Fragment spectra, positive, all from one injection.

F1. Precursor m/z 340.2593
340.2582 90 C18H34N3O3+ precursor
323.2511 18
322.2478 100 C18H32N3O2+ loss of H2O
227.1747 17 C12H23N2O2+
209.1642 16 C12H21N2O+
Annotation?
[M+H]+ of C18H33N3O3, probably O=C1CCCCCNC(=O)CCCCCNC(=O)CCCCCN1. Likely class: Lactams. Confidence 0.75. Eluted at 201 s.
Ranked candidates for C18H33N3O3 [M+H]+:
- O=C1CCCCCNC(=O)CCCCCNC(=O)CCCCCN1, p=75%
- none of these, p=25%

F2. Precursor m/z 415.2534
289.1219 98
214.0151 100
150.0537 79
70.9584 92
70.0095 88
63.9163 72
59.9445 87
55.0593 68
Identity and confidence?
Ion formula probably C18H39O10+. A better scan would help confirm this. Eluted at 189 s.

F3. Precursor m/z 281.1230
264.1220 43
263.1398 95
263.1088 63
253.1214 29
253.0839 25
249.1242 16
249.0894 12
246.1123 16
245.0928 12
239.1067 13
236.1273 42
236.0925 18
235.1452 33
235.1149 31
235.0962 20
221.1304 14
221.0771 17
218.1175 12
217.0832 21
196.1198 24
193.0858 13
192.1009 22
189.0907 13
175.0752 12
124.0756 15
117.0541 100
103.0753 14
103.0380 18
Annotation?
The ion is C11H21O8+. A better scan would help confirm this. Eluted at 186 s.

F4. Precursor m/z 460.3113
415.2516 7 C18H39O10+ loss of C2H7N
177.1113 28 C8H17O4+
134.0886 8
133.0852 100 C6H13O3+
107.0696 7 C4H11O3+
89.0591 77 C4H9O2+
87.0435 4 C4H7O2+
Identity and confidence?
Tentatively PEG-10EO, CCOCCOCCOCCOCCOCCOCCOCCOCCOCCO (C20H42O10, [M+NH4]+). Likely class: Organooxygen compounds. Confidence 0.55. Eluted at 208 s.
Ranked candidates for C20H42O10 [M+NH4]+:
- PEG-10EO, CCOCCOCCOCCOCCOCCOCCOCCOCCOCCO, p=55%
- none of these, p=45%

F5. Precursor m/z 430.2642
385.2057 9 C16H33O10+ loss of C2H7N
235.1169 7 C10H19O6+
207.1220 8 C9H19O5+
191.0908 7 C8H15O5+
177.1116 25 C8H17O4+
175.0960 14 C8H15O4+
163.0959 10 C7H15O4+
147.0647 21 C6H11O4+
134.0887 5
133.0854 80 C6H13O3+
131.0698 21 C6H11O3+
107.0697 8 C4H11O3+
103.0748 4 C5H11O2+
103.0385 100 C4H7O3+
89.0592 58 C4H9O2+
87.0436 19 C4H7O2+
Identity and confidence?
Tentatively CCOC(=O)COCCOCCOCCOCCOCCOCCOCCO (C18H36O10, [M+NH4]+). Confidence 0.69. Eluted at 197 s.
Ranked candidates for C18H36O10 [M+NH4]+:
- CCOC(=O)COCCOCCOCCOCCOCCOCCOCCO, p=69%
- COC(=O)CCOCCOCCOCCOCCOCCOCCOCCO, p=5%
- none of these, p=26%

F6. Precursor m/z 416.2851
372.2308 25
371.2189 9
362.6861 4
328.2017 5
284.1775 7
178.1155 19
177.1121 26 C8H17O4+
134.0889 43
133.0854 100 C6H13O3+
107.0696 7 C4H11O3+
90.0625 21
89.0592 78 C4H9O2+
Identity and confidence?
C18H42NO9+; most likely C18H38O9 as [M+NH4]+. No structure assigned. Likely class: Organooxygen compounds. Confidence 0.79. Eluted at 194 s.
Ranked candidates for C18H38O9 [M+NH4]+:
- 3,6,9,12,15,18,21,24-octaoxahexacosan-1-ol, CCOCCOCCOCCOCCOCCOCCOCCOCCO, p=48%
- OCCOCCOCCOCCCCOCCOCCOCCOCCO, p=6%
- none of these, p=46%

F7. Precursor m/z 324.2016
324.2010 100 C14H30NO7+ precursor
307.1295 3
306.1345 2
306.0984 1
297.1537 5
280.1485 1
279.1432 11 C12H23O7+ loss of C2H7N
278.1030 1
270.1628 1
269.1588 7 C11H25O7+ loss of C3H5N
251.1483 7 C11H23O6+ loss of C3H7NO
235.1171 1 C10H19O6+ loss of C4H11NO
208.0291 1
191.0911 5 C8H15O5+
177.1117 7 C8H17O4+
175.0959 8 C8H15O4+
165.1118 3 C7H17O4+
163.0961 3 C7H15O4+
147.0646 5 C6H11O4+
133.0854 7 C6H13O3+
131.0697 10 C6H11O3+
107.0705 1 C4H11O3+
104.0427 1
103.0753 1 C5H11O2+
103.0385 21 C4H7O3+
102.0552 1 C4H8NO2+
89.0593 10 C4H9O2+
87.0437 4 C4H7O2+
Best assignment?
Ion formula probably C14H30NO7+. Another ion of the same compound would help confirm this. Confidence 0.71. Eluted at 195 s.

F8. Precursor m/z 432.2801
415.2518 5 C18H39O10+ loss of NH3
177.1116 22 C8H17O4+ (piece *CCOCCOCCOCCO)
133.0855 100 C6H13O3+ (piece *CCOCCOCCO)
107.0699 9 C4H11O3+ (piece *OCCOCCO)
89.0592 84 C4H9O2+ (piece *CCOCCO)
87.0436 6 C4H7O2+
What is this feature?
[M+NH4]+ of C18H38O10, probably Nonaethylene glycol, OCCOCCOCCOCCOCCOCCOCCOCCOCCO. Likely class: Organooxygen compounds. Confidence 0.88. Eluted at 206 s.
Ranked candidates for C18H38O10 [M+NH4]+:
- Nonaethylene glycol, OCCOCCOCCOCCOCCOCCOCCOCCOCCO, p=88%
- none of these, p=12%

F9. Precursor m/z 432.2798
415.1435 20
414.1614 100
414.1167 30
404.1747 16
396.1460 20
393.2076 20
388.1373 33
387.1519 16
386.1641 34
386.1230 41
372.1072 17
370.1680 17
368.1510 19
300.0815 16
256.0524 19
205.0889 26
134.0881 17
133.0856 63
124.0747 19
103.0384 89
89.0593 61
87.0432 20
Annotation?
The ion is C18H42NO10+. A better scan would help confirm this. Eluted at 194 s.

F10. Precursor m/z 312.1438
312.1438 100 C15H22NO6+ precursor
294.1332 37
294.0969 19
276.1226 16 C15H18NO4+ loss of 2 H2O
276.0852 5
266.1382 97 C14H20NO4+ loss of CH2O2
266.1015 6 C13H16NO5+ loss of C2H6O
248.1277 43 C14H18NO3+ loss of CH2O2 + H2O
248.0931 4
230.1171 8 C14H16NO2+ loss of CH6O4
221.1169 4 C13H17O3+ loss of C2H5NO3
220.1326 13 C13H18NO2+ loss of C2H4O4
203.1062 10 C13H15O2+
202.1221 9 C13H16NO+
198.0756 12 C9H12NO4+
198.0395 4 C8H8NO5+
193.1219 14 C12H17O2+
175.1115 6 C12H15O+
161.0957 7 C11H13O+
152.0703 7 C8H10NO2+
126.0544 5 C6H8NO2+
88.0388 4 C3H6NO2+
74.0233 5 C2H4NO2+
Identity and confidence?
Tentatively Domoic acid, CC(=CC=CC(C)C(=O)O)C1CNC(C(=O)O)C1CC(=O)O (C15H21NO6, [M+H]+). Likely class: Carboxylic acids and derivatives. Confidence 0.57. Eluted at 174 s.
Ranked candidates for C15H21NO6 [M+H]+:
- Domoic acid, CC(=CC=CC(C)C(=O)O)C1CNC(C(=O)O)C1CC(=O)O, p=57%
- none of these, p=43%

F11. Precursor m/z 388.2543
371.2269 10 C16H35O9+ loss of NH3
327.2020 5
177.1115 27 C8H17O4+ (piece *CCOCCOCCOCCO)
133.0853 100 C6H13O3+ (piece *CCOCCOCCO)
107.0697 7 C4H11O3+ (piece *OCCOCCO)
89.0591 84 C4H9O2+ (piece *CCOCCO)
What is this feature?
[M+NH4]+ of C16H34O9, probably Octaethylene glycol, OCCOCCOCCOCCOCCOCCOCCOCCO. Confidence 0.90. Eluted at 193 s.
Ranked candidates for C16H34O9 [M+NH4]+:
- Octaethylene glycol, OCCOCCOCCOCCOCCOCCOCCOCCO, p=90%
- none of these, p=10%

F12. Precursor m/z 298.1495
235.1169 5 C10H19O6+ loss of CH5NO2
223.1170 6 C9H19O6+ loss of C2H5NO2
161.0803 8 C7H13O4+
117.0541 100 C5H9O3+
103.0748 17 C5H11O2+
103.0385 14 C4H7O3+
Which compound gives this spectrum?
Tentatively COC(=O)COCCOCCOCCOCC(=O)O (C11H20O8, [M+NH4]+). Confidence 0.57. Eluted at 185 s.
Ranked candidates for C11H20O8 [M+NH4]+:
- COC(=O)COCCOCCOCCOCC(=O)O, p=57%
- none of these, p=43%

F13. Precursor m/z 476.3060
458.1988 39
458.1396 62
448.1597 15
432.1703 20
430.1529 32
398.1204 11
368.1535 11
347.1279 10
227.1025 16
220.0954 10 C12H14NO3+
218.1170 14 C13H16NO2+
204.0649 10 C11H10NO3+
203.1069 19
194.0803 10 C10H12NO3+
177.1106 20 C8H17O4+ (piece *CCOCCOCCOCCO)
159.0806 18 C11H11O+
147.0636 20 C6H11O4+
135.0904 9
134.0884 22
133.0853 100 C6H13O3+ (piece *CCOCCOCCO)
131.0690 20 C6H11O3+
115.0548 19
112.1429 10
105.0422 23
104.0414 17
103.0385 75 C4H7O3+
89.0592 84 C4H9O2+ (piece *CCOCCO)
87.0431 26 C4H7O2+
Which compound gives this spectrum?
[M+NH4]+ of C20H42O11, probably decaethylene glycol, OCCOCCOCCOCCOCCOCCOCCOCCOCCOCCO. Likely class: Organooxygen compounds. Confidence 0.83. Eluted at 209 s.
Ranked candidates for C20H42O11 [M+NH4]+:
- decaethylene glycol, OCCOCCOCCOCCOCCOCCOCCOCCOCCOCCO, p=83%
- none of these, p=17%

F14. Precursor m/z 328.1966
311.1691 8 C13H27O8+ loss of NH3
177.1116 6 C8H17O4+ (piece *CCOCCOCCOCCO)
161.0802 10 C7H13O4+
133.0854 21 C6H13O3+ (piece *CCOCCOCCO)
117.0540 100 C5H9O3+
89.0592 21 C4H9O2+ (piece *CCOCCO)
What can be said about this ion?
[M+NH4]+ of C13H26O8, probably COC(=O)COCCOCCOCCOCCOCCO. Likely class: Carboxylic acids and derivatives. Confidence 0.73. Eluted at 203 s.
Ranked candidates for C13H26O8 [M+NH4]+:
- COC(=O)COCCOCCOCCOCCOCCO, p=73%
- none of these, p=27%

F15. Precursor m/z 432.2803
415.2502 5
177.1115 22 C8H17O4+ (piece *CCOCCOCCOCCO)
133.0853 100 C6H13O3+ (piece *CCOCCOCCO)
107.0696 8 C4H11O3+ (piece *OCCOCCO)
89.0591 84 C4H9O2+ (piece *CCOCCO)
87.0434 4 C4H7O2+
Best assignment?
[M+NH4]+ of C18H38O10, probably Nonaethylene glycol, OCCOCCOCCOCCOCCOCCOCCOCCOCCO. Likely class: Organooxygen compounds. Confidence 0.87. Eluted at 207 s.
Ranked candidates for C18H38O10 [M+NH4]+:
- Nonaethylene glycol, OCCOCCOCCOCCOCCOCCOCCOCCOCCO, p=87%
- none of these, p=13%

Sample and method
Source given for the study: environmental samples
Instrument: LTQ Orbitrap Elite
Preparation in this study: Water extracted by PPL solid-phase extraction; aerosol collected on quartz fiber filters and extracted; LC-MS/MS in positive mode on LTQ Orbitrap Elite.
This injection: extract: PPL solid-phase extraction; latitude and longitude as deposited: 32.58 N, 117.14 W; setting: pier ocean water; method: LC-MS/MS positive mode, LTQ Orbitrap Elite; material: seawater or river water; site: Imperial Beach
Dataset: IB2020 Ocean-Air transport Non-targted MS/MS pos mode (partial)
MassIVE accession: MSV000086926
